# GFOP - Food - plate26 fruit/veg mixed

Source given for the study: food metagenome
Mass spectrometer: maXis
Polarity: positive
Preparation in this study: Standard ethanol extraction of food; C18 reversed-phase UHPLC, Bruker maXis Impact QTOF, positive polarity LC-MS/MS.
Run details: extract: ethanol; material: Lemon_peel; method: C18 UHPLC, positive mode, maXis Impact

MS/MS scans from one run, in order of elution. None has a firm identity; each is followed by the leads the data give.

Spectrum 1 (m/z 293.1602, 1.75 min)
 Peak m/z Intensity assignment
 117.0319         7
 135.0431        11 C8H7O2+
 145.0294        12
 163.0383       100 C9H7O3+
 164.0415        11
 234.1101         7
 293.1611         6 C14H21N4O3+ (precursor)
Call: [M+H]+ of C14H20N4O3; best candidate, uncertain: Caffeoylagmatine, NC(N)=NCCCCNC(=O)C=Cc1ccc(O)c(O)c1.
Possible structures for C14H20N4O3 [M+H]+ (probability): Caffeoylagmatine, NC(N)=NCCCCNC(=O)C=Cc1ccc(O)c(O)c1 (0.53); NCCCCN=C(N)NC(=O)C=Cc1ccc(O)c(O)c1 (0.04); not listed (0.43)

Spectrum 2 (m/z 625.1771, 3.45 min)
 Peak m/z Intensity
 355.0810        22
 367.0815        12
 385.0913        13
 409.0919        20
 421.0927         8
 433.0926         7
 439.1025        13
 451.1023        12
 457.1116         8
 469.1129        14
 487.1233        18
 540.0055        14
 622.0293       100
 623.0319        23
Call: Ion formula C28H33O16+; adduct and structure open. Much of the strong signal is not assigned to this ion.

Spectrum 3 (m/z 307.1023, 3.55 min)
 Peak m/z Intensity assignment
  85.0307        12
  97.0290         4 C5H5O2+
  99.0436        15 C5H7O2+
 103.0388        15 C4H7O3+
 109.0282         4 C6H5O2+
 119.0489        22  C8H7O+
 127.0392        29 C6H7O3+
 147.0431       100 C9H7O2+
 148.0501         5
 163.0311         4
 224.0905        22
 237.0229         4 C7H9O9+
Call: Ion formula C12H19O9+; adduct and structure open. This scan alone may not settle the call.
Possible structures (probability): CC(O)(CC(=O)O)CC(=O)OCC1OC(O)C(O)C(O)C1O as [M+H-H2O]+ (0.30); OCC1=CC(O)C(O)C(OC2C(CO)OC(O)C(O)C2O)O1 as [M+H-H2O]+ (0.04); CC(=O)OCC1OC(OC2COC(=O)C2)C(O)C(O)C1O as [M+H]+ (in silico) (0.03); not listed (0.63)

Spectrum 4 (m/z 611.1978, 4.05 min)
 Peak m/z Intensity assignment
  85.0288         4 C4H5O2+
 129.0541         4 C6H9O3+
 153.0175        14 C7H5O4+
 177.0540         8 C10H9O3+
 195.0283         5 C9H7O5+
 263.0544         5 C13H11O6+
 301.0703        10 C16H13O6+
 303.0860       100 C16H15O6+
 304.0895        17
Call: [M+H]+ of C28H34O15; a weak lead is Hesperidin, COc1ccc(C2CC(=O)c3c(O)cc(OC4OC(COC5OC(C)C(O)C(O)C5O)C(O)C(O)C4O)cc3O2)cc1O or something close to it. Class: Flavonoids.
Possible structures for C28H34O15 [M+H]+ (probability): Hesperidin, COc1ccc(C2CC(=O)c3c(O)cc(OC4OC(COC5OC(C)C(O)C(O)C5O)C(O)C(O)C4O)cc3O2)cc1O (0.52); Neohesperidin, COc1ccc(C2CC(=O)c3c(O)cc(OC4OC(CO)C(O)C(O)C4OC4OC(C)C(O)C(O)C4O)cc3O2)cc1O (0.15); not listed (0.33)

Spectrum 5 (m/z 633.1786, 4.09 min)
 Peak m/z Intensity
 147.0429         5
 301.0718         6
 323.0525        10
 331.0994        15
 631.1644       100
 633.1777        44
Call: Ion formula C28H34NaO15+; adduct and structure open. This scan alone may not settle the call.

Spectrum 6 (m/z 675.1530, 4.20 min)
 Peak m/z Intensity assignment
 127.0379         7 C6H7O3+
 317.0672        10
 329.0846        35
 347.0791        10
 353.0272         7
 368.0490         7
 369.0575        12
 377.0858        51
 378.0996        14
 391.0383         7 C19H12NaO8+
 451.0569         6
 469.0658         7
 517.0640        10
 675.1514       100 C29H32NaO17+ (precursor)
Call: [M+Na]+ of C29H32O17; a weak lead is COc1cc(-c2oc3c(OC)c(O)cc(O)c3c(=O)c2OC2OC(COC(=O)CC(C)(O)CC(=O)O)C(O)C(O)C2O)ccc1O or something close to it.
Possible structures for C29H32O17 [M+Na]+ (probability): COc1cc(-c2oc3c(OC)c(O)cc(O)c3c(=O)c2OC2OC(COC(=O)CC(C)(O)CC(=O)O)C(O)C(O)C2O)ccc1O (0.28); COc1cc(-c2oc3cc(O)cc(O)c3c(=O)c2OC2OC(COC(=O)CC(C)(O)CC(=O)O)C(O)C(O)C2O)cc(OC)c1O (in silico) (0.08); not listed (0.64)

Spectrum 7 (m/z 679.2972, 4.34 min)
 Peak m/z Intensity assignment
  97.0281         7 C5H5O2+
 166.0856        11 C9H12NO2+
 204.0655         7 C11H10NO3+
 325.1216         6
 337.1191        20
 338.1200         5
 377.0870       100
 378.0912        13
 464.2162         6 C26H30N3O5+
 474.1625         9 C26H24N3O6+
 490.1916         6
 523.2336         5
 627.2451         7 C34H35N4O8+
 676.1545         7
Call: [M+H]+ of C35H42N4O10; best candidate, uncertain: Hv-NCC-1, COC(=O)C1C(=O)c2c([nH]c(Cc3[nH]c(C=O)c(C)c3CCO)c2C)C1c1[nH]c(CC2NC(=O)C(C(O)CO)=C2C)c(C)c1CCC(=O)O. This scan alone may not settle the call.
Possible structures for C35H42N4O10 [M+H]+ (probability): Hv-NCC-1, COC(=O)C1C(=O)c2c([nH]c(Cc3[nH]c(C=O)c(C)c3CCO)c2C)C1c1[nH]c(CC2NC(=O)C(C(O)CO)=C2C)c(C)c1CCC(=O)O (0.61); not listed (0.39)

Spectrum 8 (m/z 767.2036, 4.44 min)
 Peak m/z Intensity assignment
  97.0271         6 C5H5O2+
 103.0385        10 C4H7O3+
 109.0285         5 C6H5O2+
 127.0392        41 C6H7O3+
 145.0484        22 C6H9O4+
 187.0594        13 C8H11O5+
 205.0681         4
 253.0660         4
 271.0803         6 C12H15O7+
 317.0652       100 C16H13O7+
 318.0691        21
 377.0872         7 C18H17O9+
 505.1700         6 C25H29O11+
Call: Likely formula C34H38O20 ([M+H]+, ion C34H39O20+).
Possible structures for C34H38O20 [M+H]+ (probability): COc1cc(-c2oc3cc(O)cc(O)c3c(=O)c2OC2OC(COC(=O)CC(C)(O)CC(=O)O)C(O)C(O)C2OC2OC(C)C(=O)C(O)C2O)ccc1O (in silico) (0.11); not listed (0.89)
